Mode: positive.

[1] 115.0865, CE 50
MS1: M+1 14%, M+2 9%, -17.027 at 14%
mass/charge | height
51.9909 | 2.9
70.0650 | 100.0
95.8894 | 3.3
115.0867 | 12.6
Ion C5H11N2O+, likely [M+H]+ of C5H10N2O; structure open. Likely class: Carboxylic acids and derivatives. Confidence 0.83. Retention time: 16.1 min.
Ranked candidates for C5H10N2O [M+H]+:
- 32% prolinamide, NC(=O)C1CCCN1
- 68% something else

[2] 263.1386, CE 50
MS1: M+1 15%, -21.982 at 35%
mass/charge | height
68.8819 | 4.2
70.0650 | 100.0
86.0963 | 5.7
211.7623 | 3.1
Main product ions: 86.0963 C5H12N+, 70.0650 C4H8N+. Best ion formula, uncertain: C14H19N2O3+. Confidence 0.68. Retention time: 16.1 min.

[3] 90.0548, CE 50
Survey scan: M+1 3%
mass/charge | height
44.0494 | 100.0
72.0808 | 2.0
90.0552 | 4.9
Tentatively Alanine, CC(N)C(=O)O (C3H7NO2, [M+H]+). Confidence 0.51. Retention time: 16.2 min.
Ranked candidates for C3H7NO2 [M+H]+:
- 51% Alanine, CC(N)C(=O)O
- 13% Sarcosine, CNCC(=O)O
- 36% something else

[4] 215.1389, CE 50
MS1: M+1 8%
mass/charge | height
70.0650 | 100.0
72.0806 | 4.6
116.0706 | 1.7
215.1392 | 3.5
Fragment formulas: 72.0806 C4H10N+, 70.0650 C4H8N+. Likely H-Pro-Val-OH, CC(C)C(NC(=O)C1CCCN1)C(=O)O or a close isomer (C10H18N2O3, [M+H]+). Likely class: Carboxylic acids and derivatives. Confidence 0.78. Retention time: 16.2 min.
Ranked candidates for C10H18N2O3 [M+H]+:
- 78% H-Pro-Val-OH, CC(C)C(NC(=O)C1CCCN1)C(=O)O
- 22% something else

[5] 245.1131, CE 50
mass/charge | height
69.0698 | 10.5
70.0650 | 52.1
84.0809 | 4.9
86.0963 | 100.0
Fragment formulas: 86.0963 C5H12N+, 84.0809 C5H10N+, 70.0650 C4H8N+, 69.0698 C5H9+. Best ion formula, uncertain: C10H17N2O5+. Confidence 0.63. The spectrum may be mixed. Retention time: 16.2 min.
Ranked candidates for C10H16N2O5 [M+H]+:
- 13% Prolylglutamic acid, O=C(O)CCC(NC(=O)C1CCCN1)C(=O)O
- 3% Glu-Pro, NC(CCC(=O)O)C(=O)N1CCCC1C(=O)O
- 84% something else

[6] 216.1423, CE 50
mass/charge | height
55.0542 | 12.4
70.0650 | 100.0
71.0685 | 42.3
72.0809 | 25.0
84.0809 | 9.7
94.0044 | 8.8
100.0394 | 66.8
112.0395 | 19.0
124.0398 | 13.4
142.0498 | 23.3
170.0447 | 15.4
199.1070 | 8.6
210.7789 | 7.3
Best ion formula, uncertain: C10H19N2O3+. What was isolated is the M+1 isotope of that ion. Confidence 0.82. The spectrum may be mixed. Retention time: 16.2 min.

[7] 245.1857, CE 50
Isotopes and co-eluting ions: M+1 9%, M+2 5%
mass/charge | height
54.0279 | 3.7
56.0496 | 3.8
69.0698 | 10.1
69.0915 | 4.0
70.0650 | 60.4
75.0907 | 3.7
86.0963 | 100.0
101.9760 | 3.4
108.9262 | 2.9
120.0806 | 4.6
Peaks explained: 120.0806 C8H10N+, 86.0963 C5H12N+, 70.0650 C4H8N+, 69.0698 C5H9+. Tentatively H-Leu-Ile-OH, CCC(C)C(NC(=O)C(N)CC(C)C)C(=O)O or a related isomer (C12H24N2O3, [M+H]+). Likely class: Carboxylic acids and derivatives. Confidence 0.57. Retention time: 16.2 min.

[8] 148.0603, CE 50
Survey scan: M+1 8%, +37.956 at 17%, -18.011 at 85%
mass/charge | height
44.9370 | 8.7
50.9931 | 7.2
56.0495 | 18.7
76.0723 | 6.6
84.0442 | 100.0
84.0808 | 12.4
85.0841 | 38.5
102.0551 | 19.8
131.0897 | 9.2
Peaks explained: 102.0551 C4H8NO2+, 84.0442 C4H6NO+, 56.0495 C3H6N+. [M+H]+ of C5H9NO4, probably glutamic acid, NC(CCC(=O)O)C(=O)O. Likely class: Carboxylic acids and derivatives. Confidence 0.89. Retention time: 16.2 min.
Ranked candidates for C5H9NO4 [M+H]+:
- 89% glutamic acid, NC(CCC(=O)O)C(=O)O
- 11% something else

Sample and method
Mass spectrometer: Thermo Orbitrap Exploris 240
Run type: pooled QC
Run details: material: Bacterial cells
Data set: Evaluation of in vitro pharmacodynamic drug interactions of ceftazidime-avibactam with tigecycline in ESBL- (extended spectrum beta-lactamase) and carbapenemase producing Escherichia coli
